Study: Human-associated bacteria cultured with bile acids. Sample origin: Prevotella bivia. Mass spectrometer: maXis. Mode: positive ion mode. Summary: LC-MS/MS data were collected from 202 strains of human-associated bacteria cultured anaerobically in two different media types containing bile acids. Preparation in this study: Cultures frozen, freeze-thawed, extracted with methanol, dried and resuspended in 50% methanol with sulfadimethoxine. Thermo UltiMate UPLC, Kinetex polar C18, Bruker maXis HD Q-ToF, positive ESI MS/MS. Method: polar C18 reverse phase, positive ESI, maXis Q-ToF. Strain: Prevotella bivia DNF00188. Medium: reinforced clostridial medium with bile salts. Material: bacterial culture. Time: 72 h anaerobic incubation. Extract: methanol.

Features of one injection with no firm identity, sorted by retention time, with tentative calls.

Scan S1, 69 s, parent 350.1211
84.080 -> 428 C5H10N+
102.054 -> 398 C4H8NO2+
110.072 -> 473
112.077 -> 939
120.081 -> 843 C8H10N+
140.070 -> 859 C7H10NO2+
164.113 -> 262
166.086 -> 466 C9H12NO2+
168.064 -> 316 C6H11NNaO3+
183.111 -> 368
185.092 -> 250
201.061 -> 267
202.072 -> 391 C8H12NO5+
203.103 -> 1000
204.035 -> 274
229.116 -> 558
232.121 -> 232
350.121 -> 656 precursor
Ion formula probably C15H21NNaO7+. This scan alone may not settle the call.

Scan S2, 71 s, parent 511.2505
127.087 -> 1000 C6H11N2O+
128.086 -> 68
143.082 -> 67 C6H11N2O2+
155.082 -> 620 C7H11N2O2+
171.077 -> 149
187.109 -> 528 C8H15N2O3+
188.110 -> 78
228.098 -> 94 C9H14N3O4+
230.139 -> 71
244.132 -> 153
250.116 -> 84
268.128 -> 133
297.154 -> 93
325.155 -> 154 C19H21N2O3+
339.171 -> 61 C20H23N2O3+
357.177 -> 272 C15H25N4O6+
454.229 -> 233 C20H32N5O7+ (C2H3NO lost)
511.256 -> 242 precursor
Tentatively CC(NC(=O)C1CCCN1C(=O)CNC(=O)C1CC(O)CN1C(=O)C1CCCN1C(=O)CN)C(=O)O or a related isomer (C22H34N6O8, [M+H]+).
Structure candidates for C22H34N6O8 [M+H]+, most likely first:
- CC(NC(=O)C1CCCN1C(=O)CNC(=O)C1CC(O)CN1C(=O)C1CCCN1C(=O)CN)C(=O)O 66%
- something else 34%

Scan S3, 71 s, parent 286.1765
84.080 -> 205 C5H10N+
86.096 -> 429 C5H12N+
110.075 -> 124
116.071 -> 1000 C5H10NO2+
129.101 -> 126 C6H13N2O+
130.064 -> 117 C9H8N+
143.117 -> 315
152.055 -> 444
181.100 -> 177
182.105 -> 122 C9H14N2O2+•
183.149 -> 146 C10H19N2O+
184.149 -> 120
187.106 -> 256
188.111 -> 135
201.105 -> 123
213.121 -> 124
215.139 -> 340 C10H19N2O3+ (C3H5NO lost)
229.104 -> 157
C13H24N3O4+; most likely C13H23N3O4 as [M+H]+. No structure assigned.
Structure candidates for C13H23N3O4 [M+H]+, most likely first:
- CC(C)CC(N)C(=O)NCC(=O)N1CCCC1C(=O)O 21%
- Val-Ala-Pro, CC(NC(=O)C(N)C(C)C)C(=O)N1CCCC1C(=O)O 11%
- Ile-Gly-Pro, CCC(C)C(N)C(=O)NCC(=O)N1CCCC1C(=O)O 10%
- Ala-Val-Pro, CC(N)C(=O)NC(C(=O)N1CCCC1C(=O)O)C(C)C 9%
- Gly-Leu-Pro, CC(C)CC(NC(=O)CN)C(=O)N1CCCC1C(=O)O 7%
- something else 42%

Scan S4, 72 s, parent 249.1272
84.047 -> 196
84.080 -> 94 C5H10N+
86.097 -> 532 C5H12N+
88.043 -> 99
101.075 -> 95
102.057 -> 162
104.053 -> 855 C4H10NS+
110.071 -> 256
121.038 -> 165
130.049 -> 179
133.032 -> 1000 C5H9O2S+
136.074 -> 157
141.102 -> 247 C7H13N2O+
150.059 -> 634 C5H12NO2S+ (C5H9NO lost)
155.120 -> 146
158.032 -> 119
166.087 -> 130 C9H12NO2+ (CH9NOS lost)
185.153 -> 107
Tentatively CSCCC(NC(=O)C(N)C(C)C)C(=O)O or a related isomer (C10H20N2O3S, [M+H]+). Likely class: Carboxylic acids and derivatives.

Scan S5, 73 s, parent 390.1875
84.045 -> 181 C4H6NO+
86.097 -> 1000 C5H12N+
87.099 -> 67
102.055 -> 375 C4H8NO2+
120.080 -> 109 C8H10N+
129.067 -> 69
129.103 -> 105 C6H13N2O+
130.050 -> 357 C5H8NO3+
148.060 -> 246 C5H10NO4+
171.075 -> 75
180.089 -> 95
215.140 -> 476 C10H19N2O3+
226.104 -> 77 C6H16N3O6+
241.083 -> 549 C10H13N2O5+
243.134 -> 106 C11H19N2O4+
259.093 -> 549 C10H15N2O6+
277.103 -> 112 C10H17N2O7+
292.023 -> 75
Tentatively Glu-Leu-Glu, CC(C)CC(NC(=O)C(N)CCC(=O)O)C(=O)NC(CCC(=O)O)C(=O)O or a related isomer (C16H27N3O8, [M+H]+). Likely class: Polypeptides.

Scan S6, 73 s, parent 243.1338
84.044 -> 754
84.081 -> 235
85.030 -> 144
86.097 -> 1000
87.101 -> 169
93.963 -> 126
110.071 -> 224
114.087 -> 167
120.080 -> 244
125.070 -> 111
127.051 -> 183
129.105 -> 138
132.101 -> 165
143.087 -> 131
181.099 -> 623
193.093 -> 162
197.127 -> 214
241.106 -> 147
Ion formula probably C11H19N2O4+.

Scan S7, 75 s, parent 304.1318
84.081 -> 500 C5H10N+
86.059 -> 238
86.096 -> 872 C5H12N+
98.023 -> 141 C4H4NO2+
110.072 -> 645 C5H8N3+
127.049 -> 254
127.088 -> 1000 C6H11N2O+
129.103 -> 609
141.102 -> 308 C7H13N2O+
142.121 -> 161
155.082 -> 331 C7H11N2O2+
155.116 -> 211
162.060 -> 145
162.999 -> 188
189.124 -> 180 C8H17N2O3+
201.125 -> 591
215.085 -> 550 C9H15N2O2S+ (C3H7NO2 lost)
247.110 -> 450 C10H19N2O3S+ (C2H3NO lost)
Ion formula probably C12H22N3O4S+. This scan alone may not settle the call.
Structure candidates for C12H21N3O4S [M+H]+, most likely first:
- Gly-Pro-Met, CSCCC(NC(=O)C1CCCN1C(=O)CN)C(=O)O 12%
- something else 88%

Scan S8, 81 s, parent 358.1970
84.045 -> 600 C4H6NO+
84.081 -> 398 C5H10N+
85.028 -> 183 C4H5O2+
86.097 -> 876 C5H12N+
100.075 -> 183 C5H10NO+
102.055 -> 297 C4H8NO2+
110.072 -> 272 C5H8N3+
116.072 -> 487
126.093 -> 348
129.101 -> 499
130.051 -> 215
147.078 -> 174
181.098 -> 579 C9H13N2O2+
183.150 -> 1000 C10H19N2O+
209.091 -> 192
211.143 -> 332
212.095 -> 204 C13H12N2O+•
261.146 -> 339 C11H21N2O5+ (C5H7NO lost)
Ion formula probably C16H28N3O6+. This scan alone may not settle the call.
Structure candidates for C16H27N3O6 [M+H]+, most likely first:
- Pro-Ile-Glu, CCC(C)C(NC(=O)C1CCCN1)C(=O)NC(CCC(=O)O)C(=O)O 10%
- Leu-Pro-Glu, CC(C)CC(N)C(=O)N1CCCC1C(=O)NC(CCC(=O)O)C(=O)O 7%
- something else 83%

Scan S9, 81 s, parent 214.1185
84.081 -> 90 C5H10N+
84.961 -> 142
86.095 -> 79
87.058 -> 61
99.091 -> 106 C5H11N2+
100.097 -> 27
103.038 -> 27
113.034 -> 44
116.070 -> 1000 C5H10NO2+ (C4H6N2O lost)
117.075 -> 48
127.085 -> 112
128.090 -> 40
139.130 -> 27
143.111 -> 29
166.121 -> 28
168.133 -> 35
170.028 -> 31
199.964 -> 27
C9H16N3O3+; most likely C9H15N3O3 as [M+H]+. No structure assigned.

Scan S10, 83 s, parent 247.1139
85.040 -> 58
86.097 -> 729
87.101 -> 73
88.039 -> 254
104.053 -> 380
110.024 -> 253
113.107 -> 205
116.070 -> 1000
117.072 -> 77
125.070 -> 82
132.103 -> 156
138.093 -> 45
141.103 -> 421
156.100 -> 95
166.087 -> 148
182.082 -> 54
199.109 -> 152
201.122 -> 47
Low-mass fragments fit 132.103 C6H14NO2+. Formula: undetermined. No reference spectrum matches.

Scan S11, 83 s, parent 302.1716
84.080 -> 139 C5H10N+
86.096 -> 567 C5H12N+
110.071 -> 162 C5H8N3+
116.070 -> 1000 C5H10NO2+
120.084 -> 301
124.088 -> 121 C6H10N3+
125.071 -> 174 C6H9N2O+
126.089 -> 144
127.085 -> 310
127.999 -> 121
129.103 -> 342 C6H13N2O+
130.048 -> 119
132.099 -> 117
157.100 -> 174
159.113 -> 553 C7H15N2O2+
166.089 -> 157
201.120 -> 199
274.094 -> 126
C13H24N3O5+; most likely C13H23N3O5 as [M+H]+. No structure assigned. Likely class: Carboxylic acids and derivatives.
Structure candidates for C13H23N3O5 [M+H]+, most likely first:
- Ser-Val-Pro, CC(C)C(NC(=O)C(N)CO)C(=O)N1CCCC1C(=O)O 14%
- Val-Ser-Pro, CC(C)C(N)C(=O)NC(CO)C(=O)N1CCCC1C(=O)O 7%
- CC(O)C(N)C(=O)NC(C)(C)C(=O)N1CCCC1C(=O)O (in silico) 3%
- something else 76%

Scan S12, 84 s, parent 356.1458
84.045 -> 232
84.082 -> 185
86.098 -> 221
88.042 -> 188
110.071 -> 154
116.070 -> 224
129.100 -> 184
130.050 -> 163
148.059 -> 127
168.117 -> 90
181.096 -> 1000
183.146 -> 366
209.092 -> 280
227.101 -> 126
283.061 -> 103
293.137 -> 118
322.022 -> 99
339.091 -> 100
Ion formula probably C15H22N3O7+. This scan alone may not settle the call.

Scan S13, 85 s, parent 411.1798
86.096 -> 142 C5H12N+
116.069 -> 277
129.101 -> 169
150.057 -> 182
150.091 -> 398 C9H12NO+
159.087 -> 174
180.101 -> 237 C10H14NO2+
198.112 -> 458 C10H16NO3+
216.123 -> 1000 C10H18NO4+
228.067 -> 200
229.072 -> 131
249.127 -> 269 C10H21N2O3S+
276.089 -> 132 C11H18NO5S+
281.138 -> 148 C15H21O5+
327.138 -> 597 C15H23N2O4S+ (CH8O4 lost)
355.149 -> 168
357.153 -> 347
375.161 -> 187
C16H31N2O8S+; most likely C16H30N2O8S as [M+H]+. No structure assigned. This scan alone may not settle the call.
Structure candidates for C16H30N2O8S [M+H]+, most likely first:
- CSCCC(NC(=O)C(NCC(=O)C(O)C(O)C(O)CO)C(C)C)C(=O)O (in silico) 8%
- CSCCC(NC(=O)C(NCC1(O)OCC(O)C(O)C1O)C(C)C)C(=O)O (in silico) 3%
- something else 89%

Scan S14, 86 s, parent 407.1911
84.080 -> 125 C5H10N+
98.062 -> 132
116.070 -> 174 C5H10NO2+
130.052 -> 191 C8H6N2+•
136.076 -> 1000 C8H10NO+
147.076 -> 600 C5H11N2O3+
150.091 -> 172 C9H12NO+
180.099 -> 138
187.113 -> 135 C13H15O+
198.125 -> 143 C9H16N3O2+
200.063 -> 140
213.121 -> 124
216.126 -> 328 C13H16N2O+•
227.103 -> 514 C10H15N2O4+
244.129 -> 807 C10H18N3O4+
248.094 -> 140 C16H12N2O+•
255.198 -> 133 C18H25N+•
325.137 -> 212
Ion formula probably C19H27N4O6+. This scan alone may not settle the call.
Structure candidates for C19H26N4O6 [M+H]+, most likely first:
- Tyr-Pro-Gln, NC(=O)CCC(NC(=O)C1CCCN1C(=O)C(N)Cc1ccc(O)cc1)C(=O)O 20%
- CC(NC(=O)C1CCCN1C(=O)C(N)Cc1ccc(O)cc1)C(=O)NCC(=O)O (in silico) 3%
- something else 77%

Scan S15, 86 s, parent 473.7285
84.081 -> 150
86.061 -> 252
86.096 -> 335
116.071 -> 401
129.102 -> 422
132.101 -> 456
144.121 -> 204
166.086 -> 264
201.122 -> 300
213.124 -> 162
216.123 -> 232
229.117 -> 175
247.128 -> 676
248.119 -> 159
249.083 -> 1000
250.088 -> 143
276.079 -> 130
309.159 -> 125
Low-mass fragments fit 116.071 C5H10NO2+, 86.096 C5H12N+, 86.061 C4H8NO+, 84.081 C5H10N+. Formula: undetermined. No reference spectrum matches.

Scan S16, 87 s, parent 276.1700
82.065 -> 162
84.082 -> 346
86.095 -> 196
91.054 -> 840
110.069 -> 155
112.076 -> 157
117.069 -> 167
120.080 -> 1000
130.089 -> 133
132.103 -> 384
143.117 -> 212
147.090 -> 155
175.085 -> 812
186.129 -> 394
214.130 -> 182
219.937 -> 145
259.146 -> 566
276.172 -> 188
Composition C15H22N3O2+; not identified further. This scan alone may not settle the call.

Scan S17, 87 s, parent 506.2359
86.061 -> 169
116.072 -> 460
120.079 -> 214
147.078 -> 365
180.107 -> 175
182.118 -> 458 C10H16NO2+
216.122 -> 952 C10H18NO4+
230.139 -> 192 C11H20NO4+
234.134 -> 175 C10H20NO5+
246.101 -> 403 C13H14N2O3+•
279.134 -> 1000 C14H19N2O4+
280.134 -> 222 C18H18NO2+
307.130 -> 760
309.147 -> 627
337.138 -> 212
422.191 -> 347 C20H28N3O7+ (CH8O4 lost)
452.208 -> 171
469.225 -> 200
Ion formula probably C21H36N3O11+. This scan alone may not settle the call.

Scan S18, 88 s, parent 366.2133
84.081 -> 114 C5H10N+
86.094 -> 71
110.071 -> 1000 C5H8N3+
111.070 -> 34
129.102 -> 74 C6H13N2O+
136.076 -> 240 C8H10NO+
137.078 -> 35
154.091 -> 52
178.136 -> 289 C12H18O+•
195.121 -> 48
203.102 -> 459 C8H15N2O4+
204.107 -> 51
209.137 -> 86
223.155 -> 830 C11H19N4O+
224.160 -> 59
251.150 -> 305 C12H19N4O2+
281.149 -> 51 C14H21N2O4+ (C3H7N3 lost)
283.061 -> 39
Tentatively CCC(C)C(NC(=O)C(N)Cc1cnc[nH]1)C(=O)N1CCCC1C(=O)O or a related isomer (C17H27N5O4, [M+H]+). Likely class: Carboxylic acids and derivatives.
Structure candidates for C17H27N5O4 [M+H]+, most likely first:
- CCC(C)C(NC(=O)C(N)Cc1cnc[nH]1)C(=O)N1CCCC1C(=O)O 10%
- CC(C)CC(NC(=O)C(N)Cc1cnc[nH]1)C(=O)N1CCCC1C(=O)O 7%
- something else 83%

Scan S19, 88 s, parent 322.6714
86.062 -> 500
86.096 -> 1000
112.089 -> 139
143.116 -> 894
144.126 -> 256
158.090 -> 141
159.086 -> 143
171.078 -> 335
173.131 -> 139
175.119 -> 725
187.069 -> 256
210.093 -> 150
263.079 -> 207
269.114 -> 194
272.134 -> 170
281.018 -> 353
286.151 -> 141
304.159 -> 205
Low-mass fragments fit 86.096 C5H12N+. Formula: undetermined. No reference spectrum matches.

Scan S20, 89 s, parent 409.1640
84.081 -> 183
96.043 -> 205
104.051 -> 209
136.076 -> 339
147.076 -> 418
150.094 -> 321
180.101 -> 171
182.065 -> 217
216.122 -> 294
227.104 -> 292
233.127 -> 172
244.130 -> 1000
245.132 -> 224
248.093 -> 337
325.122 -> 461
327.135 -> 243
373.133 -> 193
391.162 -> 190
Low-mass fragments fit 147.076 C5H11N2O3+, 136.076 C8H10NO+, 84.081 C5H10N+. Formula: undetermined. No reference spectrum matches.

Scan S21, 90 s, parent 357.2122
84.045 -> 119 C4H6NO+
84.081 -> 450 C5H10N+
86.061 -> 84 C4H8NO+
86.096 -> 419 C5H12N+
124.041 -> 89
126.129 -> 73 C8H16N+
129.103 -> 1000 C6H13N2O+
141.099 -> 94
147.076 -> 200 C5H11N2O3+
148.060 -> 80 C5H10NO4+
155.081 -> 73 C7H11N2O2+
169.062 -> 162
183.150 -> 79 C10H19N2O+
185.163 -> 182
187.107 -> 218
198.114 -> 95
216.124 -> 186 C10H18NO4+
357.215 -> 161 precursor
Tentatively Ile-Pro-Gln, CCC(C)C(N)C(=O)N1CCCC1C(=O)NC(CCC(N)=O)C(=O)O or a related isomer (C16H28N4O5, [M+H]+). This scan alone may not settle the call.
Structure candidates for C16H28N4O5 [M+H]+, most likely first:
- Ile-Pro-Gln, CCC(C)C(N)C(=O)N1CCCC1C(=O)NC(CCC(N)=O)C(=O)O 31%
- Leu-Pro-Gln, CC(C)CC(N)C(=O)N1CCCC1C(=O)NC(CCC(N)=O)C(=O)O 16%
- something else 53%

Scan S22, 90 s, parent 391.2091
86.063 -> 86
116.002 -> 89
129.100 -> 147
134.074 -> 96
143.120 -> 123
155.079 -> 182
179.119 -> 99
196.060 -> 225 C9H10NO4+
196.097 -> 213 C10H14NO3+
214.109 -> 168 C13H14N2O+•
229.157 -> 89
232.120 -> 159
233.122 -> 94
240.136 -> 105 C13H20O4+•
245.171 -> 105
355.185 -> 1000 C17H27N2O6+ (2 H2O lost)
356.189 -> 319
373.188 -> 122
Ion formula probably C17H31N2O8+. This scan alone may not settle the call.

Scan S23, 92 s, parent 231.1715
82.068 -> 57
85.029 -> 853 C4H5O2+
86.097 -> 1000 C5H12N+
87.103 -> 61
96.011 -> 58
97.973 -> 60
98.971 -> 54
99.985 -> 54
100.020 -> 55
107.046 -> 53 C2H7N2O3+
110.073 -> 89
120.083 -> 64
130.067 -> 59
150.057 -> 58
170.057 -> 69
185.165 -> 59 C10H21N2O+ (CH2O2 lost)
186.025 -> 70
229.154 -> 120
Tentatively ValylIsoleucine, CCC(C)C(NC(=O)C(N)C(C)C)C(=O)O or a related isomer (C11H22N2O3, [M+H]+). Likely class: Carboxylic acids and derivatives. This scan alone may not settle the call.

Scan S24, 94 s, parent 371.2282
84.080 -> 1000 C5H10N+
86.097 -> 814 C5H12N+
87.099 -> 163
102.056 -> 130 C4H8NO2+
110.071 -> 184 C5H8N3+
127.088 -> 835 C6H11N2O+
129.065 -> 165 C5H9N2O2+
129.103 -> 354 C6H13N2O+
130.087 -> 426 C6H12NO2+
138.075 -> 161
147.113 -> 435 C6H15N2O2+
152.107 -> 130 C9H14NO+
155.081 -> 805 C7H11N2O2+
183.148 -> 256
197.129 -> 284 C10H17N2O2+
223.143 -> 142
356.115 -> 161
371.226 -> 314 precursor
Ion formula probably C17H31N4O5+.

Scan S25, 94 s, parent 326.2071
84.080 -> 119
86.098 -> 103
98.025 -> 92 C4H4NO2+
110.071 -> 89 C5H8N3+
116.070 -> 313 C5H10NO2+
124.074 -> 116
127.087 -> 622 C6H11N2O+
128.072 -> 67
141.102 -> 458 C7H13N2O+
152.071 -> 135 C8H10NO2+
169.097 -> 569 C8H13N2O2+
183.151 -> 92
186.124 -> 1000 C8H16N3O2+
195.112 -> 77 C10H15N2O2+
203.078 -> 82
213.124 -> 415 C10H17N2O3+
231.006 -> 67
252.096 -> 84
Ion formula probably C16H28N3O4+.
Structure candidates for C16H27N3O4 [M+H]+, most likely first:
- CC(=O)N1CCN(C(=O)CC2(O)CCCCC2)CC(C(N)=O)C1 22%
- Ile-Pro-Pro, CCC(C)C(N)C(=O)N1CCCC1C(=O)N1CCCC1C(=O)O 17%
- Leu-Pro-Pro, CC(C)CC(N)C(=O)N1CCCC1C(=O)N1CCCC1C(=O)O 11%
- something else 50%
